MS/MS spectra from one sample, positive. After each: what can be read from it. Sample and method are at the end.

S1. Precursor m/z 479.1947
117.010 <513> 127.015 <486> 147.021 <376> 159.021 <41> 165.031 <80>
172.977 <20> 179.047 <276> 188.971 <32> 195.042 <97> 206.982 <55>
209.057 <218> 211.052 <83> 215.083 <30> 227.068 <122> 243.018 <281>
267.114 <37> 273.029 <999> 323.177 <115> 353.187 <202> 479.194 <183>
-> Likely formula C21H36O8P2 ([M+H]+, ion C21H37O8P2+). Retention time: 6.6 min.
Candidates for C21H36O8P2 [M+H]+, with the chance of each: 0.13 COP(=O)(OC)OCC1(CO)COP(Oc2ccc(C(C)(C)C)cc2C(C)(C)C)OC1 (in silico) | 0.87 none of these
Annotated peaks: 479.194 precursor | 353.187 C19H30O4P+ (C2H7O4P lost) | 323.177 C18H28O3P+ (C3H9O5P lost) | 273.029 C7H15O7P2+ | 243.018 C6H13O6P2+ | 211.052 C10H12O3P+ | 209.057 C7H14O5P+ | 206.982 C2H9O7P2+ | 195.042 C6H12O5P+ | 179.047 C6H12O4P+ | 165.031 C5H10O4P+ | 159.021 C6H8O3P+ | 147.021 C5H8O3P+ | 127.015 C2H8O4P+

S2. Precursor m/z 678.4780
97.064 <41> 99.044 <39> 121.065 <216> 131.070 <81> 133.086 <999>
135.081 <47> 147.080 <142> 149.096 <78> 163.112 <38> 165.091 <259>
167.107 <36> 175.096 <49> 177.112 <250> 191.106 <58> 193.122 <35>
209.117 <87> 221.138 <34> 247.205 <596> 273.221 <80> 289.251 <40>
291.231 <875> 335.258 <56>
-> [M+NH4]+ of C35H64O11; a weak lead is CCCCCCCCCc1ccc(OCCOCCOCCOCCOCCOCCOCCOCCOCCOCCO)cc1 or something close to it. Class: Phenol ethers. Retention time: 6.5 min.
Candidates for C35H64O11 [M+NH4]+, with the chance of each: 0.34 CCCCCCCCCc1ccc(OCCOCCOCCOCCOCCOCCOCCOCCOCCOCCO)cc1 | 0.06 CC(C)CC(C)CC(C)c1ccc(OCCOCCOCCOCCOCCOCCOCCOCCOCCOCCO)cc1 | 0.06 CCC(C)CCC(CC)c1ccc(OCCOCCOCCOCCOCCOCCOCCOCCOCCOCCO)cc1 | 0.04 CCCCCCC(C)(C)c1ccc(OCCOCCOCCOCCOCCOCCOCCOCCOCCOCCO)cc1 | 0.03 CC(C)CCCCCCc1ccc(OCCOCCOCCOCCOCCOCCOCCOCCOCCOCCO)cc1 | 0.47 none of these
Annotated peaks: 335.258 C21H35O3+ | 291.231 C19H31O2+ | 289.251 C20H33O+ | 273.221 C19H29O+ | 247.205 C17H27O+ | 209.117 C12H17O3+ | 191.106 C12H15O2+ | 177.112 C8H17O4+ | 175.096 C8H15O4+ | 165.091 C10H13O2+ | 149.096 C10H13O+ | 147.080 C10H11O+ | 135.081 C9H11O+ | 133.086 C6H13O3+ | 131.070 C6H11O3+ | 121.065 C8H9O+ | 97.064 C6H9O+

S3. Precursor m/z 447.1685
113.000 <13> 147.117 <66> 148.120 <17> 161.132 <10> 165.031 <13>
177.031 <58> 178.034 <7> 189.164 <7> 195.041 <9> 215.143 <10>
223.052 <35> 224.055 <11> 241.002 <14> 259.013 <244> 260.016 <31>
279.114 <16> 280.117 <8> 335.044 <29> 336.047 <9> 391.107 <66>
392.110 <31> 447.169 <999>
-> Mass differences fit C4H8 to 391.107. By mass alone: 147.117 C11H15+. Retention time: 6.8 min.

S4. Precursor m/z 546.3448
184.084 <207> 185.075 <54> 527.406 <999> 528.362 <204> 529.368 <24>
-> Best ion formula, uncertain: C28H51NO7P+. The selected precursor is its M+2 isotope peak. Retention time: 6.7 min.

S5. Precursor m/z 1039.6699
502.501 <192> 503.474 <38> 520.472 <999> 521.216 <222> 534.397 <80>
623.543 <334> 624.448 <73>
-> Best ion formula, uncertain: C52H101N2O14P2+. A better scan would help confirm this. Much of the strong signal is not assigned to this ion. Retention time: 6.9 min.

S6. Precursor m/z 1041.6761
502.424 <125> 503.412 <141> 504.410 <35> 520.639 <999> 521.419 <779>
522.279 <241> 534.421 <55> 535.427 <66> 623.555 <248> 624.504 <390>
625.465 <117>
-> Best ion formula, uncertain: C52H101N2O14P2+. The selected precursor is its M+2 isotope peak. Retention time: 6.9 min.

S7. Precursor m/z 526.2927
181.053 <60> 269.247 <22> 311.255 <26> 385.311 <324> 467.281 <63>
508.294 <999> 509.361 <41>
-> Best ion formula, uncertain: C30H36N7O2+. A better scan would help confirm this. Retention time: 6.8 min.

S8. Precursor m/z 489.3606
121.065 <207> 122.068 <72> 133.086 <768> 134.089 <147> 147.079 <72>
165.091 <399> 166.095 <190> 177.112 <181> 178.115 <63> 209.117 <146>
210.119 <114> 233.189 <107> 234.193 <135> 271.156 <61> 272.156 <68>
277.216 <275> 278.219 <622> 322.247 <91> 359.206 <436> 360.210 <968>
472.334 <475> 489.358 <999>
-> Ion formula C26H50NO7+; adduct and structure open. The selected precursor is its M+1 isotope peak. Retention time: 6.1 min.

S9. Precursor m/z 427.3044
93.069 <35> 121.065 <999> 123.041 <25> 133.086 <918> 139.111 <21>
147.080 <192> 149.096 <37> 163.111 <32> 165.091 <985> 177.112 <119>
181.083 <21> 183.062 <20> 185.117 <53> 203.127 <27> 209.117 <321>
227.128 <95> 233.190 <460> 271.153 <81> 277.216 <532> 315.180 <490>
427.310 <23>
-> Tentatively CC(C)(C)CC(C)(C)c1ccc(OCCOCCOCCOCCOCCO)cc1 (C24H42O6, [M+H]+). Class: Benzene and substituted derivatives. Retention time: 6.3 min.
Candidates for C24H42O6 [M+H]+, with the chance of each: 0.69 CC(C)(C)CC(C)(C)c1ccc(OCCOCCOCCOCCOCCO)cc1 | 0.04 CCCCCC(C)(C)c1ccc(OCCOCCOCCOCCOCCO)cc1 | 0.27 none of these
Annotated peaks: 315.180 C16H27O6+ (C8H16 lost) | 277.216 C18H29O2+ (C6H14O4 lost) | 271.153 C14H23O5+ (C10H20O lost) | 233.190 C16H25O+ (C8H18O5 lost) | 227.128 C12H19O4+ | 209.117 C12H17O3+ | 185.117 C10H17O3+ | 165.091 C10H13O2+ | 147.080 C10H11O+ | 121.065 C8H9O+

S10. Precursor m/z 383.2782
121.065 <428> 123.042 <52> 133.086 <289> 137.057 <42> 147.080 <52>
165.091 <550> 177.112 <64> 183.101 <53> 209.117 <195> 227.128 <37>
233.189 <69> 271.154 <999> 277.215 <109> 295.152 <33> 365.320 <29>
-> Likely Triton X-45(n=4), CC(C)(C)CC(C)(C)c1ccc(OCCOCCOCCOCCO)cc1 (C22H38O5, [M+H]+). Class: Benzene and substituted derivatives. Retention time: 6.4 min.
Candidates for C22H38O5 [M+H]+, with the chance of each: 0.74 Triton X-45(n=4), CC(C)(C)CC(C)(C)c1ccc(OCCOCCOCCOCCO)cc1 | 0.26 none of these
Annotated peaks: 277.215 C18H29O2+ (*CCOCCOc1ccc(C(C)(C)CC(C)(C)C)cc1) | 271.154 C14H23O5+ (*c1ccc(OCCOCCOCCOCCO)cc1) | 233.189 C16H25O+ (*CCOc1ccc(C(C)(C)CC(C)(C)C)cc1) | 209.117 C12H17O3+ (C10H22O2 lost) | 183.101 C10H15O3+ | 165.091 C10H13O2+ | 147.080 C10H11O+ | 121.065 C8H9O+

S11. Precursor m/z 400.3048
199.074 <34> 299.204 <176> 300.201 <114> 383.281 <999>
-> Best ion formula, uncertain: C22H42NO5+. A better scan would help confirm this. Retention time: 6.3 min.

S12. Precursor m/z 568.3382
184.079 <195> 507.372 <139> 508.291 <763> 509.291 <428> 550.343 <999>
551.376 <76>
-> Best ion formula, uncertain: C30H51NO7P+. A better scan would help confirm this. Retention time: 6.8 min.

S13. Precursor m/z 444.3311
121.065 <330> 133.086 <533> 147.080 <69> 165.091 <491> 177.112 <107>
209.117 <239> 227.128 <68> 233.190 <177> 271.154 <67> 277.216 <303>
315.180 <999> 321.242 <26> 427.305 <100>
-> Likely CC(C)(C)CC(C)(C)c1ccc(OCCOCCOCCOCCOCCO)cc1 (C24H42O6, [M+NH4]+). Class: Benzene and substituted derivatives. Retention time: 6.2 min.
Candidates for C24H42O6 [M+NH4]+, with the chance of each: 0.71 CC(C)(C)CC(C)(C)c1ccc(OCCOCCOCCOCCOCCO)cc1 | 0.04 CCCCCC(C)(C)c1ccc(OCCOCCOCCOCCOCCO)cc1 | 0.25 none of these
Annotated peaks: 427.305 C24H43O6+ (NH3 lost) | 315.180 C16H27O6+ (*c1ccc(OCCOCCOCCOCCOCCO)cc1) | 271.154 C14H23O5+ (C10H23NO lost) | 233.190 C16H25O+ (*CCOc1ccc(C(C)(C)CC(C)(C)C)cc1) | 227.128 C12H19O4+ | 209.117 C12H17O3+ | 165.091 C10H13O2+ | 147.080 C10H11O+ | 121.065 C8H9O+

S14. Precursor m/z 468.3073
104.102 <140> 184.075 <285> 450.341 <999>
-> Ion formula C22H47NO7P+; adduct and structure open. Much of the strong signal is not assigned to this ion. Retention time: 6.2 min.

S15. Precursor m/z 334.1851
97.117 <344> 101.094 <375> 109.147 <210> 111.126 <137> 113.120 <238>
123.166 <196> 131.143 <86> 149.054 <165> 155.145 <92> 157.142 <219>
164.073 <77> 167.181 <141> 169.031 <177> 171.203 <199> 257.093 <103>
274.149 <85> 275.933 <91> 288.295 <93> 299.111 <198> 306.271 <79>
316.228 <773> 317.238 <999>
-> Ion formula C15H28NO7+; adduct and structure open. A better scan would help confirm this. Much of the strong signal is not assigned to this ion. Retention time: 6.3 min.

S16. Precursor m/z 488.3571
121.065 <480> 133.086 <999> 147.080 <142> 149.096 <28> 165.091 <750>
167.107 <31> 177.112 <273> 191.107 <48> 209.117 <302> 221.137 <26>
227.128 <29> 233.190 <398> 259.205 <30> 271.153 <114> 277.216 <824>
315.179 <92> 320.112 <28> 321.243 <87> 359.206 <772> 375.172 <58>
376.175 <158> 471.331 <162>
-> Likely CC(C)(C)CC(C)(C)c1ccc(OCCOCCOCCOCCOCCOCCO)cc1 (C26H46O7, [M+NH4]+). Class: Benzene and substituted derivatives. Retention time: 6.2 min.
Candidates for C26H46O7 [M+NH4]+, with the chance of each: 0.73 CC(C)(C)CC(C)(C)c1ccc(OCCOCCOCCOCCOCCOCCO)cc1 | 0.27 none of these
Annotated peaks: 471.331 C26H47O7+ (NH3 lost) | 359.206 C18H31O7+ (*c1ccc(OCCOCCOCCOCCOCCOCCO)cc1) | 315.179 C16H27O6+ (C10H23NO lost) | 271.153 C14H23O5+ | 233.190 C16H25O+ (*CCOc1ccc(C(C)(C)CC(C)(C)C)cc1) | 209.117 C12H17O3+ | 191.107 C12H15O2+ | 165.091 C10H13O2+ | 147.080 C10H11O+ | 121.065 C8H9O+

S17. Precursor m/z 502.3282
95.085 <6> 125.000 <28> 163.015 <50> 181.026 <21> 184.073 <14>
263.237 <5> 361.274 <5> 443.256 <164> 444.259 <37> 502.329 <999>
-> Best ion formula, uncertain: C26H49NO6P+. Retention time: 6.9 min.
Annotated peaks: 502.329 precursor | 443.256 C23H40O6P+ (C3H9N lost) | 184.073 C5H15NO4P+ | 181.026 C5H10O5P+ | 163.015 C5H8O4P+ | 125.000 C2H6O4P+

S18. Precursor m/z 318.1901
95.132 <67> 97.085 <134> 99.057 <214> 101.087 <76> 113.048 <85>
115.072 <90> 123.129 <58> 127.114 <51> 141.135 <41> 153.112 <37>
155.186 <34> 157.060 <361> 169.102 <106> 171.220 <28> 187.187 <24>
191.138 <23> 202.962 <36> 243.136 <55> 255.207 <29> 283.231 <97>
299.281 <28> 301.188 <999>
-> Ion formula C15H28NO6+; adduct and structure open. A better scan would help confirm this. Retention time: 6.6 min.

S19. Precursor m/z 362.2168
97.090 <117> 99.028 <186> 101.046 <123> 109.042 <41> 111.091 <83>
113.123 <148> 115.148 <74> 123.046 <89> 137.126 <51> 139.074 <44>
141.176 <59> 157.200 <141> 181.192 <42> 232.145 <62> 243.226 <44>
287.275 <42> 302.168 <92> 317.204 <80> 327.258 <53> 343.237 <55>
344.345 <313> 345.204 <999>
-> Ion formula C17H32NO7+; adduct and structure open. A better scan would help confirm this. Much of the strong signal is not assigned to this ion. Retention time: 6.7 min.

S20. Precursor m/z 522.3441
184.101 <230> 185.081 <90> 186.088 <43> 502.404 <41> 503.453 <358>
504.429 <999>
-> Best ion formula, uncertain: C26H51NO7P+. The selected precursor is its M+2 isotope peak. Retention time: 7.0 min.

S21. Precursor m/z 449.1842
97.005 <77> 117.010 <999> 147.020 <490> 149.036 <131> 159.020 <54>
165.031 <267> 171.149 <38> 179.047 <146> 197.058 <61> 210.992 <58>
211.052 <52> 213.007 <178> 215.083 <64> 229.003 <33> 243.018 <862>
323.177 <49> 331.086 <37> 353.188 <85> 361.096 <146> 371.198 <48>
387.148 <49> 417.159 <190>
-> Best ion formula, uncertain: C20H35O7P2+. Retention time: 6.4 min.
Annotated peaks: 417.159 C19H31O6P2+ (CH4O lost) | 387.148 C18H29O5P2+ (C2H6O2 lost) | 361.096 C15H23O6P2+ (C5H12O lost) | 353.188 C19H30O4P+ (CH5O3P lost) | 323.177 C18H28O3P+ (C2H7O4P lost) | 243.018 C6H13O6P2+ | 215.083 C10H16O3P+ | 213.007 C5H11O5P2+ | 211.052 C10H12O3P+ | 210.992 C5H9O5P2+ | 179.047 C6H12O4P+ | 165.031 C5H10O4P+ | 159.020 C6H8O3P+ | 149.036 C5H10O3P+ | 147.020 C5H8O3P+ | 97.005 CH6O3P+

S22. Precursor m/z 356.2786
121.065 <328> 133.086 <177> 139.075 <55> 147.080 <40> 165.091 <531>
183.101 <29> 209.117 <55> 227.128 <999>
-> Tentatively CC(C)(C)CC(C)(C)c1ccc(OCCOCCOCCO)cc1 (C20H34O4, [M+NH4]+). Class: Benzene and substituted derivatives. Retention time: 6.5 min.
Candidates for C20H34O4 [M+NH4]+, with the chance of each: 0.65 CC(C)(C)CC(C)(C)c1ccc(OCCOCCOCCO)cc1 | 0.06 CCCCCC(C)(C)c1ccc(OCCOCCOCCO)cc1 | 0.29 none of these
Annotated peaks: 227.128 C12H19O4+ (C8H19N lost) | 165.091 C10H13O2+ (C10H25NO2 lost) | 139.075 C8H11O2+ | 121.065 C8H9O+

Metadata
Source: Homo sapiens
Acquired on: LTQ Velos ETD
Study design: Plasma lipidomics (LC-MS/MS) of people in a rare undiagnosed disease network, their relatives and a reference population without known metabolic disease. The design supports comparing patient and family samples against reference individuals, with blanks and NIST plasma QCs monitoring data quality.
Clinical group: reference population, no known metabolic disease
Material: blood plasma
Method: LC-MS/MS lipidomics positive mode
Project: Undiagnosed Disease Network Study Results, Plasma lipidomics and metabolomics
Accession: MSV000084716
